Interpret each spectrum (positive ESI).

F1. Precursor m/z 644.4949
# Dominant [> 33 %]
89.0599 [C4H9O2+] / 133.0861 [C6H13O3+]
# Intermediate [8–33 %]
177.1128 [C8H17O4+] / 459.2806 [C20H43O11+]
# Minor [≤ 8 %]
416.4791 / 602.5595 / 255.8798 / 291.0490 / 259.2958 / 96.0425 / 117.0907 [C6H13O2+]
Call: Ion C32H70NO11+, likely [M+NH4]+ of C32H66O11; structure open. (p = 0.88). Eluted at 10.8 min.
Structure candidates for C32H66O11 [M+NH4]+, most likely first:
- CCCCCCCCCCCCOCCOCCOCCOCCOCCOCCOCCOCCOCCOCCO 37%
- CC(C)CC(C)CC(CC(C)C)OCCOCCOCCOCCOCCOCCOCCOCCOCCOCCO 6%
- CCCCCCCCCCC(C)OCCOCCOCCOCCOCCOCCOCCOCCOCCOCCO (in silico) 4%
- something else 53%

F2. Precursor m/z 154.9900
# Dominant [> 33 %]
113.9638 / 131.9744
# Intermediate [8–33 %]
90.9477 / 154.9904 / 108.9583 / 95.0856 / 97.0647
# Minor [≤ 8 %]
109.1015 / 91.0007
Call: Likely iron adduct ion: FeC4H7N2O+. (p = 0.92). Eluted at 10.8 min.

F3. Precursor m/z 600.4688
# Dominant [> 33 %]
89.0598 [C4H9O2+] / 133.0861 [C6H13O3+]
# Intermediate [8–33 %]
415.2546 [C18H39O10+] / 101.0600 [C5H9O2+] / 177.1125 [C8H17O4+]
# Minor [≤ 8 %]
117.0908 [C6H13O2+] / 103.0756 [C5H11O2+] / 200.9521 / 79.0080 / 105.0029 / 131.1454 / 84.0401
Call: [M+NH4]+ of C30H62O10; probably Polidocanol, CCCCCCCCCCCCOCCOCCOCCOCCOCCOCCOCCOCCOCCO or a near isomer. (p = 0.83). Eluted at 10.8 min.
Structure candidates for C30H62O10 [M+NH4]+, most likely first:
- Polidocanol, CCCCCCCCCCCCOCCOCCOCCOCCOCCOCCOCCOCCOCCO 83%
- something else 17%

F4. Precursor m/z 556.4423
# Dominant [> 33 %]
89.0598 [C4H9O2+] / 133.0861 [C6H13O3+] / 371.2283 [C16H35O9+]
# Intermediate [8–33 %]
177.1124 [C8H17O4+]
# Minor [≤ 8 %]
283.1754 [C12H27O7+] / 327.2016 [C14H31O8+]
Call: [M+NH4]+ of C28H58O9; probably Octaethylene glycol monododecyl ether, CCCCCCCCCCCCOCCOCCOCCOCCOCCOCCOCCOCCO or a near isomer. (p = 0.75). Eluted at 10.8 min.
Structure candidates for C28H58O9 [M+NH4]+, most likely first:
- Octaethylene glycol monododecyl ether, CCCCCCCCCCCCOCCOCCOCCOCCOCCOCCOCCOCCO 75%
- something else 25%

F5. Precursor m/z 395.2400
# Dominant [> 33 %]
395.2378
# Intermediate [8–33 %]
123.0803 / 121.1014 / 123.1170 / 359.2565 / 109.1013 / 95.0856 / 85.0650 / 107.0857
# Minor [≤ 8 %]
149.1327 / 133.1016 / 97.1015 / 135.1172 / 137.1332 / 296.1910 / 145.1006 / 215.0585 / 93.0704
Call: Small ions: 149.1327 C11H17+, 145.1006 C11H13+, 137.1332 C10H17+, 135.1172 C10H15+, 133.1016 C10H13+, 123.1170 C9H15+, 121.1014 C9H13+, 109.1013 C8H13+, 107.0857 C8H11+, 97.1015 C7H13+, 95.0856 C7H11+, 93.0704 C7H9+, 85.0650 C5H9O+. Eluted at 10.8 min.

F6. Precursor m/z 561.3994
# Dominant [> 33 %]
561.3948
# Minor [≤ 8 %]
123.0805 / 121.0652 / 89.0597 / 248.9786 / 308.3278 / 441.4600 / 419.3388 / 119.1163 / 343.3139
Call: Composition C28H58NaO9+; not identified further. This ion alone may not settle the call. Eluted at 10.8 min.

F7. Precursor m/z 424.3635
# Dominant [> 33 %]
89.0599 / 133.0860 / 239.1488 [C10H23O6+]
# Intermediate [8–33 %]
85.1012 [C6H13+]
# Minor [≤ 8 %]
109.1012 [C8H13+] / 107.0857 [C8H11+] / 177.1130 / 123.0808 [C8H11O+] / 95.0858 [C7H11+] / 85.0653 [C5H9O+] / 401.7861
Call: [M+NH4]+ of C22H46O6; probably Laureth-5, CCCCCCCCCCCCOCCOCCOCCOCCOCCO or a near isomer. (p = 0.78). Eluted at 10.9 min.
Structure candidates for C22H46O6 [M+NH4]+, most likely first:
- Laureth-5, CCCCCCCCCCCCOCCOCCOCCOCCOCCO 78%
- something else 22%

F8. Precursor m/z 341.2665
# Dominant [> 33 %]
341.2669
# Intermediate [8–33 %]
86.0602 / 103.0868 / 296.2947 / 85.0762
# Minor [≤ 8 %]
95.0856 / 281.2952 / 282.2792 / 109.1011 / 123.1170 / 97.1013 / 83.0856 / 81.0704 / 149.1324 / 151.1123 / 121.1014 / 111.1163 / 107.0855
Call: Composition C18H38NaO4+; not identified further. This ion alone may not settle the call. Eluted at 10.9 min.

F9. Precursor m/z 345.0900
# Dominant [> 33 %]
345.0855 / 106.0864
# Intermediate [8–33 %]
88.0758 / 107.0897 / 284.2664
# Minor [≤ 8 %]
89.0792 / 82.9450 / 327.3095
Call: Small ions: 106.0864 C4H12NO2+, 88.0758 C4H10NO+. Ranked ion formulas (unconfirmed): C17H17N2O4S+, score 0.40. Eluted at 10.9 min.

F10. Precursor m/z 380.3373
# Dominant [> 33 %]
89.0598 / 133.0860 / 363.3112 [C20H43O5+ (NH3 lost)] / 195.1229 [C8H19O5+]
# Intermediate [8–33 %]
85.1014 [C6H13+] / 177.1123 / 107.0704 [C4H11O3+]
# Minor [≤ 8 %]
151.0966 [C6H15O4+] / 257.2477
Call: [M+NH4]+ of C20H42O5; probably 3,6,9,12-Tetraoxatetracosan-1-ol, CCCCCCCCCCCCOCCOCCOCCOCCO or a near isomer. (p = 0.83). Eluted at 10.9 min.
Structure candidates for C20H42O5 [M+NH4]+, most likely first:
- 3,6,9,12-Tetraoxatetracosan-1-ol, CCCCCCCCCCCCOCCOCCOCCOCCO 83%
- 2-[2-[2-[2-(3-methylundecoxy)ethoxy]ethoxy]ethoxy]ethanol, CCCCCCCCC(C)CCOCCOCCOCCOCCO 6%
- something else 11%

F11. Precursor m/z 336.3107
# Dominant [> 33 %]
89.0598 / 151.0967 [C6H15O4+]
# Intermediate [8–33 %]
133.0860 / 319.2827 / 85.1013 [C6H13+]
# Minor [≤ 8 %]
95.0856 [C7H11+] / 107.0703 [C4H11O3+] / 81.0700 [C6H9+] / 97.1013 [C7H13+] / 109.1013 [C8H13+] / 83.0857 [C6H11+]
Call: [M+NH4]+ of C18H38O4; probably Triethylene Glycol Monododecyl Ether, CCCCCCCCCCCCOCCOCCOCCO or a near isomer. Class: Organooxygen compounds. (p = 0.71). Eluted at 10.9 min.
Structure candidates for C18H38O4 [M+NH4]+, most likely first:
- Triethylene Glycol Monododecyl Ether, CCCCCCCCCCCCOCCOCCOCCO 71%
- 2-[2-[2-(10-methylundecoxy)ethoxy]ethoxy]ethanol, CC(C)CCCCCCCCCOCCOCCOCCO 6%
- 2-[2-[2-(3-methylundecoxy)ethoxy]ethoxy]ethanol, CCCCCCCCC(C)CCOCCOCCOCCO 5%
- 2-[2-[2-(9-methylundecoxy)ethoxy]ethoxy]ethanol, CCC(C)CCCCCCCCOCCOCCOCCO 4%
- 2-[2-[2-(5-methylundecoxy)ethoxy]ethoxy]ethanol, CCCCCCC(C)CCCCOCCOCCOCCO 3%
- something else 11%

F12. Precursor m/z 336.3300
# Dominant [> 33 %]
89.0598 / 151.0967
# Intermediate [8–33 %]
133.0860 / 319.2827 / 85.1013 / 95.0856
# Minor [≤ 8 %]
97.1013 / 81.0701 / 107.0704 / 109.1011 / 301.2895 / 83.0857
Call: Small ions: 109.1011 C8H13+, 107.0704 C4H11O3+, 97.1013 C7H13+, 95.0856 C7H11+, 89.0598 C4H9O2+, 85.1013 C6H13+, 81.0701 C6H9+. Eluted at 10.9 min.

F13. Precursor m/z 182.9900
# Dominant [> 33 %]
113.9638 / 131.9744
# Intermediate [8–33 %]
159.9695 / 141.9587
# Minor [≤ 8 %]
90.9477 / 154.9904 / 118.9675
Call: Likely inorganic or metal-containing ion. (p = 0.80). Eluted at 11.0 min.

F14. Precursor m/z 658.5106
# Dominant [> 33 %]
89.0598 [C4H9O2+] / 133.0860 [C6H13O3+]
# Intermediate [8–33 %]
177.1123 [C8H17O4+] / 459.2805 [C20H43O11+]
# Minor [≤ 8 %]
87.0442 [C4H7O2+]
Call: Ion C33H72NO11+, likely [M+NH4]+ of C33H68O11; structure open. (p = 0.78). Eluted at 11.0 min.
Structure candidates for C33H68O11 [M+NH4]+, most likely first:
- C13-Alcohol-10-ethoxylate, CCCCCCCCCCCCCOCCOCCOCCOCCOCCOCCOCCOCCOCCOCCO 23%
- CCCCCCCCCCCC(C)OCCOCCOCCOCCOCCOCCOCCOCCOCCOCCO 20%
- CC(C)CCCCCCCCCCOCCOCCOCCOCCOCCOCCOCCOCCOCCOCCO 5%
- something else 52%

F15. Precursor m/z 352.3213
# Dominant [> 33 %]
335.2945 [C22H39O2+ (NH3 lost)] / 95.0856 [C7H11+] / 81.0701 [C6H9+] / 109.1013 [C8H13+]
# Intermediate [8–33 %]
352.3218 [C22H42NO2+ (precursor)] / 123.1169 [C9H15+] / 83.0857 [C6H11+] / 317.2842 [C22H37O+ (H2O + NH3 lost)] / 97.1014 [C7H13+] / 121.1013 [C9H13+] / 135.1167 [C10H15+] / 137.1327 [C10H17+] / 93.0700 [C7H9+] / 307.2988 [C21H39O+ (CH3NO lost)]
# Minor [≤ 8 %]
147.1170 [C11H15+] / 107.0856 [C8H11+] / 85.0651 [C5H9O+] / 187.1487 [C14H19+]
Call: Tentatively the lipid FA 22:3 (C22H38O2, [M+NH4]+). (p = 0.55). Eluted at 11.0 min.

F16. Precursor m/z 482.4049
# Dominant [> 33 %]
89.0598 / 133.0860 / 283.1749 [C12H27O7+]
# Intermediate [8–33 %]
177.1124
# Minor [≤ 8 %]
195.1232 [C8H19O5+]
Call: Ion C25H56NO7+, likely [M+NH4]+ of C25H52O7; structure open. Class: Organooxygen compounds. (p = 0.89). Eluted at 11.0 min.
Structure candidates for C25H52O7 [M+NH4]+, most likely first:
- CCCCCCCCCCCCCOCCOCCOCCOCCOCCOCCO 27%
- CCCCCCCCCCCC(C)OCCOCCOCCOCCOCCOCCO (in silico) 8%
- something else 65%

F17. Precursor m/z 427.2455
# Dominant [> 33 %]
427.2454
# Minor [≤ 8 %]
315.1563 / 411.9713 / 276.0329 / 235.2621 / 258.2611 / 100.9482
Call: Ion C24H36NaO5+, likely [M+Na]+ of C24H36O5; structure open. Eluted at 11.0 min.

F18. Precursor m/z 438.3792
# Dominant [> 33 %]
89.0598 / 239.1491 [C10H23O6+] / 133.0860
# Intermediate [8–33 %]
177.1124 / 151.0966 [C6H15O4+]
# Minor [≤ 8 %]
195.1231 [C8H19O5+] / 107.0701 [C4H11O3+]
Call: Ion C23H52NO6+, likely [M+NH4]+ of C23H48O6; structure open. (p = 0.89). Eluted at 11.1 min.
Structure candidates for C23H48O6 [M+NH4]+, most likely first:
- 2-[2-[2-[2-(2-tridecoxyethoxy)ethoxy]ethoxy]ethoxy]ethanol, CCCCCCCCCCCCCOCCOCCOCCOCCOCCO 20%
- CCCCCCCCCCCC(C)OCCOCCOCCOCCOCCO (in silico) 11%
- something else 69%

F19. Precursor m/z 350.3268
# Dominant [> 33 %]
151.0967 [C6H15O4+] / 89.0598
# Intermediate [8–33 %]
133.0861
# Minor [≤ 8 %]
107.0704 [C4H11O3+]
Call: Tentatively 2-[2-(2-tridecoxyethoxy)ethoxy]ethanol, CCCCCCCCCCCCCOCCOCCOCCO or a related isomer (C19H40O4, [M+NH4]+). (p = 0.50). Eluted at 11.1 min.
Structure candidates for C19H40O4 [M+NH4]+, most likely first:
- 2-[2-(2-tridecoxyethoxy)ethoxy]ethanol, CCCCCCCCCCCCCOCCOCCOCCO 50%
- 2-[2-(2-tridecan-2-yloxyethoxy)ethoxy]ethanol, CCCCCCCCCCCC(C)OCCOCCOCCO 9%
- something else 41%

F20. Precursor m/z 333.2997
# Dominant [> 33 %]
89.0598 / 151.0967 [C6H15O4+]
# Intermediate [8–33 %]
85.1014 [C6H13+] / 133.0856 / 149.0965
# Minor [≤ 8 %]
107.0702 [C4H11O3+]
Call: Tentatively 2-[2-(2-tridecoxyethoxy)ethoxy]ethanol, CCCCCCCCCCCCCOCCOCCOCCO or a related isomer (C19H40O4, [M+H]+). (p = 0.61). Eluted at 11.1 min.
Structure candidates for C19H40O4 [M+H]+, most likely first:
- 2-[2-(2-tridecoxyethoxy)ethoxy]ethanol, CCCCCCCCCCCCCOCCOCCOCCO 61%
- 2-[2-[2-(11-methyldodecoxy)ethoxy]ethoxy]ethanol, CC(C)CCCCCCCCCCOCCOCCOCCO 4%
- something else 35%

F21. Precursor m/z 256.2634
# Dominant [> 33 %]
256.2635 [C16H34NO+ (precursor)]
# Intermediate [8–33 %]
88.0758 [C4H10NO+]
# Minor [≤ 8 %]
106.0653 / 102.0914 [C5H12NO+] / 116.1070 [C6H14NO+] / 163.1483 / 254.1895 / 121.1010 [C9H13+] / 226.1592 / 107.0856 [C8H11+] / 239.1497 / 212.1437 / 93.0699 [C7H9+] / 81.0701 [C6H9+]
Call: Ion C16H34NO+, likely [M+H]+ of C16H33NO; structure open. (p = 0.89). Eluted at 11.1 min.
Structure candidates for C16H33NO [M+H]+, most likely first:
- Palmitamide, CCCCCCCCCCCCCCCC(N)=O 21%
- something else 79%

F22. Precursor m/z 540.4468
# Dominant [> 33 %]
89.0598 / 133.0860 / 327.2011 [C14H31O8+]
# Intermediate [8–33 %]
177.1123
Call: Tentatively CCCCCCCCCCCCCCOCCOCCOCCOCCOCCOCCOCCO or a related isomer (C28H58O8, [M+NH4]+). (p = 0.61). Eluted at 11.2 min.
Structure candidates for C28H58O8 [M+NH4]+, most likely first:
- CCCCCCCCCCCCCCOCCOCCOCCOCCOCCOCCOCCO 61%
- something else 39%

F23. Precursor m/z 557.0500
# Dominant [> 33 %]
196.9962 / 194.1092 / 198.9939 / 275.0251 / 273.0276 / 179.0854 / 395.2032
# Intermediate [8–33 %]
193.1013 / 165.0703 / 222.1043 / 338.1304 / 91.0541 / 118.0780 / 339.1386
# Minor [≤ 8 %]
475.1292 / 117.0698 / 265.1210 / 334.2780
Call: Small ions: 117.0698 C9H9+, 91.0541 C7H7+. Eluted at 11.3 min.

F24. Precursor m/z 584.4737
# Dominant [> 33 %]
89.0598 [C4H9O2+] / 133.0860 [C6H13O3+]
# Intermediate [8–33 %]
85.1014 [C6H13+] / 177.1122 [C8H17O4+] / 567.4485 [C30H63O9+ (NH3 lost)]
# Minor [≤ 8 %]
371.2273 [C16H35O9+] / 97.1014 [C7H13+] / 117.0910 [C6H13O2+] / 285.2778 [C18H37O2+] / 111.1170 [C8H15+] / 83.0858 [C6H11+]
Call: Tentatively CCCCCCCCCCCCCCOCCOCCOCCOCCOCCOCCOCCOCCO or a related isomer (C30H62O9, [M+NH4]+). Class: Organooxygen compounds. (p = 0.65). Eluted at 11.3 min.
Structure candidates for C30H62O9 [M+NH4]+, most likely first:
- CCCCCCCCCCCCCCOCCOCCOCCOCCOCCOCCOCCOCCO 65%
- something else 35%

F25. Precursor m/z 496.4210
# Dominant [> 33 %]
89.0598 / 133.0860
# Intermediate [8–33 %]
85.1013 [C6H13+] / 479.3952 [C26H55O7+ (NH3 lost)] / 177.1125 / 283.1749 [C12H27O7+]
# Minor [≤ 8 %]
83.0857 [C6H11+] / 97.1012 [C7H13+] / 447.3468
Call: Tentatively 3,6,9,12,15,18-Hexaoxadotriacontan-1-ol, CCCCCCCCCCCCCCOCCOCCOCCOCCOCCOCCO or a related isomer (C26H54O7, [M+NH4]+). (p = 0.59). Eluted at 11.3 min.
Structure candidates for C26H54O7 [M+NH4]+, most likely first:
- 3,6,9,12,15,18-Hexaoxadotriacontan-1-ol, CCCCCCCCCCCCCCOCCOCCOCCOCCOCCOCCO 59%
- something else 41%

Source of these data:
Organism or sample type: Pseudo-nitzschia galaxiae
MS platform: Q-Exactive
Extract: filtered (DOM)
Material: culture dissolved organic matter
Project: Pseudonitzschia Metabolomes
